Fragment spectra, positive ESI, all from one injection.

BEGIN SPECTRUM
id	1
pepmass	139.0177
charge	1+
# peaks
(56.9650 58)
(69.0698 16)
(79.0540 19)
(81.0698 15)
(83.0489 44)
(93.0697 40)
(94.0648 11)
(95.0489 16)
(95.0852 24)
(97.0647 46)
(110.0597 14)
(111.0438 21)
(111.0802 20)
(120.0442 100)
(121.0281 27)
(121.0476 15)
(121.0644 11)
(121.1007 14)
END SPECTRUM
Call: Reads as calcium adduct ion (CaC4H7N2O+). This scan alone may not settle the call. RT 338 s.

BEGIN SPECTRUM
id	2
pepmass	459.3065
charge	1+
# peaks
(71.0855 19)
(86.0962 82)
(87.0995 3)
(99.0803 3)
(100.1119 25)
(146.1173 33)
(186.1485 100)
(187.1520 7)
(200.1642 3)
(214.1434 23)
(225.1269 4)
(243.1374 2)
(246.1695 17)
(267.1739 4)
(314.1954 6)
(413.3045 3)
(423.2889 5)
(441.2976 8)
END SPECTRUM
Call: Likely formula C23H42N2O7 ([M+H]+, ion C23H43N2O7+). This scan alone may not settle the call. RT 334 s.
Possible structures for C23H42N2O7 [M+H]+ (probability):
- Subenniatin B, CCC(C)C(C(=O)OC(C(=O)N(C)C(C(=O)O)C(C)C)C(C)C)N(C)C(=O)C(O)C(C)C 0.22
- none of these 0.78

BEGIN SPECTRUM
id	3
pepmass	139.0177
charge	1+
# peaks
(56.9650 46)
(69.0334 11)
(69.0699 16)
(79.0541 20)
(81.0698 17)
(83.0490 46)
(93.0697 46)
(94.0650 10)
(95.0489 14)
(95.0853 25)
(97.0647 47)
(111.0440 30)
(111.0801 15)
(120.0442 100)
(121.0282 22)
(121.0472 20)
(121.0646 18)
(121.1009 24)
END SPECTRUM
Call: Reads as calcium adduct ion (CaC4H7N2O+). This scan alone may not settle the call. RT 321 s.

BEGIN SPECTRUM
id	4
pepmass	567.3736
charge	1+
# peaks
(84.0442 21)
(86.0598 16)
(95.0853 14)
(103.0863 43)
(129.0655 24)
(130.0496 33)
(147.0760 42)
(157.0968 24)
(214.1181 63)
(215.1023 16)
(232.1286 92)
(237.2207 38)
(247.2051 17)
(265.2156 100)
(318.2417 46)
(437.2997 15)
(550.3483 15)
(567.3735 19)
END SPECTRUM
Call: Assigned ions: 318.2417 C20H32NO2+, 265.2156 C17H29O2+, 232.1286 C9H18N3O4+, 214.1181 C9H16N3O3+. Likely formula C29H50N4O7 ([M+H]+, ion C29H51N4O7+). RT 356 s.

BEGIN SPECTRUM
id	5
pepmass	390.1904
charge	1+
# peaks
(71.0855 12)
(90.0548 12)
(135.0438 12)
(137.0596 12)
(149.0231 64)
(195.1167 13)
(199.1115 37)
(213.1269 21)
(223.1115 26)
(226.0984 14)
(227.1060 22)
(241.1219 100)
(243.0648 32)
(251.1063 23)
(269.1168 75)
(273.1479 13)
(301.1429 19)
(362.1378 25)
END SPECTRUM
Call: Likely formula C21H27NO6 ([M+H]+, ion C21H28NO6+). RT 324 s.

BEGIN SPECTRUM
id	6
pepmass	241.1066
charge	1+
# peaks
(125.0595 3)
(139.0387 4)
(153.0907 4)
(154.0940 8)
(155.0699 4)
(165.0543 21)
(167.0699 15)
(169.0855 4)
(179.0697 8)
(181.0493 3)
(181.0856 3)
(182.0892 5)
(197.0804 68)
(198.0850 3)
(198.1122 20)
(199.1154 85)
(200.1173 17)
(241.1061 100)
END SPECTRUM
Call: Likely formula C12H16O5 ([M+H]+, ion C12H17O5+). RT 351 s.

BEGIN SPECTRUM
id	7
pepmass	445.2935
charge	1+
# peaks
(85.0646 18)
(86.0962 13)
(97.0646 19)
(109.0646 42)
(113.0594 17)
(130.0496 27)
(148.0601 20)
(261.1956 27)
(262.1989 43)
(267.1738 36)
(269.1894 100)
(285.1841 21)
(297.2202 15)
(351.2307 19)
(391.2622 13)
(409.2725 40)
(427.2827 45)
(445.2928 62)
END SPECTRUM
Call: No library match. No formula scored well. Losses from the precursor: H2O to 427.2827, 2 H2O to 409.2725, 3 H2O to 391.2622. By mass alone: 130.0496 C5H8NO3+, 109.0646 C7H9O+, 97.0646 C6H9O+. RT 312 s.

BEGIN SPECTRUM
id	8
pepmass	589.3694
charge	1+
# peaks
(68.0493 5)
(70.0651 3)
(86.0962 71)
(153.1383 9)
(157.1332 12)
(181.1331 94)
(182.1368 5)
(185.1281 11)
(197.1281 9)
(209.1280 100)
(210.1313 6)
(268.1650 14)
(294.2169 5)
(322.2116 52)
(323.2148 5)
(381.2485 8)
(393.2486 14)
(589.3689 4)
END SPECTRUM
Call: Best ion formula, uncertain: C30H49N6O6+. RT 290 s.

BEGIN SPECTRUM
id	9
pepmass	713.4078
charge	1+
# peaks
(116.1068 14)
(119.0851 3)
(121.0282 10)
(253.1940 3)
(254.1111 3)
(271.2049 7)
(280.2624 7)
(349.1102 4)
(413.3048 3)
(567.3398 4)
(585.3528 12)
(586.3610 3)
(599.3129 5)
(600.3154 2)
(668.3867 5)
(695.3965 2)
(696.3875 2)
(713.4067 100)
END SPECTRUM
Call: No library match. No formula scored well. Losses from the precursor: H2O to 695.3965, CH3NO to 668.3867. By mass alone: 119.0851 C9H11+, 116.1068 C6H14NO+. RT 350 s.

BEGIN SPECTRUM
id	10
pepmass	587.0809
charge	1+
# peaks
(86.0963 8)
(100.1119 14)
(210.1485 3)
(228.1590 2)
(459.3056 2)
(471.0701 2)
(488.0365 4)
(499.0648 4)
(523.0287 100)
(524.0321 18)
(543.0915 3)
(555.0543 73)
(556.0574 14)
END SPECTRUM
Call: Likely formula C30H18O13 ([M+H]+, ion C30H19O13+). RT 330 s.

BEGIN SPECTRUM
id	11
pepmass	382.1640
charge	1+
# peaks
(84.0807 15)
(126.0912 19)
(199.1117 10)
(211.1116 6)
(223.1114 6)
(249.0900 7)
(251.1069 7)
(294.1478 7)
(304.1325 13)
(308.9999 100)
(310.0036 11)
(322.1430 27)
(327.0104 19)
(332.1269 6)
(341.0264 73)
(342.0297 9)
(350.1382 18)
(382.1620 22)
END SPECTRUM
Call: The ion is C22H24NO5+. Much of the strong signal is not assigned to this ion. RT 309 s.

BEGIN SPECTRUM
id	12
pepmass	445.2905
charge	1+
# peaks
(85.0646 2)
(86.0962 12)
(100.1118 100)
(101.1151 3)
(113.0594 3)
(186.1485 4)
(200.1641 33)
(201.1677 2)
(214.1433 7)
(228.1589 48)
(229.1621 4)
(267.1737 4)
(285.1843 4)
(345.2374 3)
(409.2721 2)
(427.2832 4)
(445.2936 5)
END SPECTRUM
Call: Best ion formula, uncertain: C22H41N2O7+. RT 337 s.

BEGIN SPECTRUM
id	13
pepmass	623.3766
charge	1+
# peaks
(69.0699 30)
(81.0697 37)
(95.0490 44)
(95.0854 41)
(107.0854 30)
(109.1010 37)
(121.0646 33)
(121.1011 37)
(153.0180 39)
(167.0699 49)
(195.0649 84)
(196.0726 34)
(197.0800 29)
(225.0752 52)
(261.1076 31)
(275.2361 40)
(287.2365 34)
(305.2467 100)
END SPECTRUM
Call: Fragments: 305.2467 C20H33O2+, 225.0752 C11H13O5+, 195.0649 C10H11O4+, 167.0699 C9H11O3+, 95.0854 C7H11+, 95.0490 C6H7O+. Best ion formula, uncertain: C34H55O10+. RT 349 s.

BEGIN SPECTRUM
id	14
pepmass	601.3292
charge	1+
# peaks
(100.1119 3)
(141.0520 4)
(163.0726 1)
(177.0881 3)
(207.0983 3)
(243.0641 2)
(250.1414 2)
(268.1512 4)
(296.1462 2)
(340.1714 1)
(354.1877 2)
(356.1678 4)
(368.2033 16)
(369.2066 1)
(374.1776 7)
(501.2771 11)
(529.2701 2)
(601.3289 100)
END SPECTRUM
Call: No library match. No formula scored well. By mass alone: 100.1119 C6H14N+. RT 293 s.

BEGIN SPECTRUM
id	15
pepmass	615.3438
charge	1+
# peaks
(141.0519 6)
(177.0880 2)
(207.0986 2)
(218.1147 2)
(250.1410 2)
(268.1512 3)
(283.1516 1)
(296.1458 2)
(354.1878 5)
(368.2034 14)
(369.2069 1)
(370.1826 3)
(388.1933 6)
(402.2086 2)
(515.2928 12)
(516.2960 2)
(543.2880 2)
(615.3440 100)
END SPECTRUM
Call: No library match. No formula scored well. RT 308 s.

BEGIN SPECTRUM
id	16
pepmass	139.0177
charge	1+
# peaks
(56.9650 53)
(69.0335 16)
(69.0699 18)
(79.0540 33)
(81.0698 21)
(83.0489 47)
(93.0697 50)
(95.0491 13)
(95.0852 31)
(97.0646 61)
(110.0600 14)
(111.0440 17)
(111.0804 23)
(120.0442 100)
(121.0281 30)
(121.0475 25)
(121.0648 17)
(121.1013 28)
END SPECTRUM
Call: Reads as calcium adduct ion (CaC4H7N2O+). This scan alone may not settle the call. RT 309 s.

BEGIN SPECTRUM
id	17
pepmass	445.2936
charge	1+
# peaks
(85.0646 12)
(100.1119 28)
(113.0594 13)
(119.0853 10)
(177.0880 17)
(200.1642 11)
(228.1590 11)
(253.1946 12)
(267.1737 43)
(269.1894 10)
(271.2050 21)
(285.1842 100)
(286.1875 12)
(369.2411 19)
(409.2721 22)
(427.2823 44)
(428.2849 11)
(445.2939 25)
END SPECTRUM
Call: Main product ions: 427.2823 C27H39O4+, 409.2721 C27H37O3+, 369.2411 C24H33O3+, 285.1842 C19H25O2+, 271.2050 C19H27O+, 267.1737 C19H23O+. Likely formula C27H40O5 ([M+H]+, ion C27H41O5+). Class: Steroids and steroid derivatives. RT 349 s.

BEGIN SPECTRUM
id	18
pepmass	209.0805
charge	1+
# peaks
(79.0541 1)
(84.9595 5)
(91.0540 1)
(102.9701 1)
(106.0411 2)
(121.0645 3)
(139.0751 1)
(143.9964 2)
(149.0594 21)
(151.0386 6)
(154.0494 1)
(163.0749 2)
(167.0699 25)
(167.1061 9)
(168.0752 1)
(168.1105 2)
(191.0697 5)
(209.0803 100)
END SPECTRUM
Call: Best ion formula, uncertain: C11H13O4+. RT 311 s.
Possible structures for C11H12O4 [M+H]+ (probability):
- 2,5-dihydroxy-2,8-dimethyl-3H-chromen-4-one, Cc1ccc(O)c2c1OC(C)(O)CC2=O 0.05
- 4-hydroxy-4-(2-hydroxy-5-methoxyphenyl)but-3-en-2-one, COc1ccc(O)c(C(O)=CC(C)=O)c1 0.04
- Cc1cc(O)cc2c1C(=O)CC(C)(O)O2 (in silico) 0.03
- none of these 0.88

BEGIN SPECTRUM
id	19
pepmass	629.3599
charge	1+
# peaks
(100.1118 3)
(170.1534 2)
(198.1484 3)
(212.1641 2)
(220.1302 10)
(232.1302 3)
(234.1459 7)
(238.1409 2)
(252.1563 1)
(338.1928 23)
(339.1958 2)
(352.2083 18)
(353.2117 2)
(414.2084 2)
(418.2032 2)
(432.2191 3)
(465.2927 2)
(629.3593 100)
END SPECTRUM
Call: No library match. No formula scored well. By mass alone: 170.1534 C10H20NO+, 100.1118 C6H14N+. RT 310 s.

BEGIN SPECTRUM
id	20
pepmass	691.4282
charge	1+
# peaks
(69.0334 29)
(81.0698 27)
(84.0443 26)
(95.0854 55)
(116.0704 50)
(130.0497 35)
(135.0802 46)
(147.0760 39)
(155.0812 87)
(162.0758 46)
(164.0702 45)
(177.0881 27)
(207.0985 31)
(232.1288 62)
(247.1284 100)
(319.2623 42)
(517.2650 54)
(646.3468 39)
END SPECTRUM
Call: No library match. No formula scored well. By mass alone: 155.0812 C7H11N2O2+, 116.0704 C5H10NO2+, 95.0854 C7H11+. RT 344 s.

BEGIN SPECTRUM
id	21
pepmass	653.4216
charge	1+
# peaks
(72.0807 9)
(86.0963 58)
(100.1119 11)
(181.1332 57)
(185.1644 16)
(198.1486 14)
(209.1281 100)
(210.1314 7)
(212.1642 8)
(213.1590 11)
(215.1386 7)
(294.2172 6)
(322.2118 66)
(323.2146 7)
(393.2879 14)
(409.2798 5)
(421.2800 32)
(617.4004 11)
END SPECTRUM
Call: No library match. No formula scored well. Losses from the precursor: 2 H2O to 617.4004. By mass alone: 100.1119 C6H14N+, 86.0963 C5H12N+, 72.0807 C4H10N+. Commonly read as 86.0963 (leucine or isoleucine immonium), though other structures fit. RT 309 s.

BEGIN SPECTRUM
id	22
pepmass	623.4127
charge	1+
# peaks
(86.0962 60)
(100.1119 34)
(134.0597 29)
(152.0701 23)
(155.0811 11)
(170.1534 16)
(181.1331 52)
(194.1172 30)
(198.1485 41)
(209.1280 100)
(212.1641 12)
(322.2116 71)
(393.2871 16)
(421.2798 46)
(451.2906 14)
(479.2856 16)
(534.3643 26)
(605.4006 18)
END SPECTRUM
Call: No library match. Tentative formulas, best first: C34H56N4NaO5+ (100% of fragment height); C31H55N6O7+ (100% of fragment height). Losses from the precursor: H2O to 605.4006. By mass alone: 152.0701 C8H10NO2+, 100.1119 C6H14N+, 86.0962 C5H12N+. Commonly read as 86.0962 (leucine or isoleucine immonium), though other structures fit. RT 320 s.

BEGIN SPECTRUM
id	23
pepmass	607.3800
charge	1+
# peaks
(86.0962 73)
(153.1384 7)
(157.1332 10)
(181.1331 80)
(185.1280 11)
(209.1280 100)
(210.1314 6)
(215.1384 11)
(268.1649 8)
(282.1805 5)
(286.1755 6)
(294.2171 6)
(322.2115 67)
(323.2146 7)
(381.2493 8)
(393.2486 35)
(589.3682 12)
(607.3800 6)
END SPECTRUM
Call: Main product ions: 209.1280 C11H17N2O2+, 181.1331 C10H17N2O+, 86.0962 C5H12N+. Best ion formula, uncertain: C30H51N6O7+. RT 300 s.
Possible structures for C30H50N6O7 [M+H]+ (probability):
- fusahexin, CC(C)CC1NC(=O)C(C)NC(=O)C(CC(C)C)NC(=O)C(CC(C)C)NC(=O)C2CCC3OC(C)C(NC1=O)C(=O)N32 0.10
- CCC(C)C1NC(=O)C2CC=CN2C(=O)C(C(C)O)NC(=O)C(CC(C)C)NC(=O)C(C)NC(=O)C(CC(C)C)NC1=O (in silico) 0.07
- none of these 0.83

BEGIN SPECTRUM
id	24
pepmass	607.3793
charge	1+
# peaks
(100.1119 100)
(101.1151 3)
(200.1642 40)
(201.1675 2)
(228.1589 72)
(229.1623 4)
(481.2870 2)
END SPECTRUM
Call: Best ion formula, uncertain: C30H51N6O7+. This scan alone may not settle the call. RT 323 s.
Possible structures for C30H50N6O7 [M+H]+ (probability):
- fusahexin, CC(C)CC1NC(=O)C(C)NC(=O)C(CC(C)C)NC(=O)C(CC(C)C)NC(=O)C2CCC3OC(C)C(NC1=O)C(=O)N32 0.24
- none of these 0.76

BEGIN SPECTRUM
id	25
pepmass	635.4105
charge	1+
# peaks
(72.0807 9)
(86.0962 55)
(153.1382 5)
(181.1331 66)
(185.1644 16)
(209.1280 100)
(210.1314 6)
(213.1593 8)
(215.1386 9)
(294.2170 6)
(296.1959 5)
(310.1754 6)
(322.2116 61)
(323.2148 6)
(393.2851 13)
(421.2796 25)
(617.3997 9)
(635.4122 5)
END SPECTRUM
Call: Likely formula C32H54N6O7 ([M+H]+, ion C32H55N6O7+). RT 304 s.

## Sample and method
Species: Alternaria
Instrument: Q Exactive
Preparation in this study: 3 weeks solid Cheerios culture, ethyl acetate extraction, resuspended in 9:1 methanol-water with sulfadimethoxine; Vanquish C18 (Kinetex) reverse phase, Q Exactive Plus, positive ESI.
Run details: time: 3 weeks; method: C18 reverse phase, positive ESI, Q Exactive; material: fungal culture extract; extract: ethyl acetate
Study: Chemical and Genetic Fungal Diversity
Keywords: LCMS, ALTERNARIA
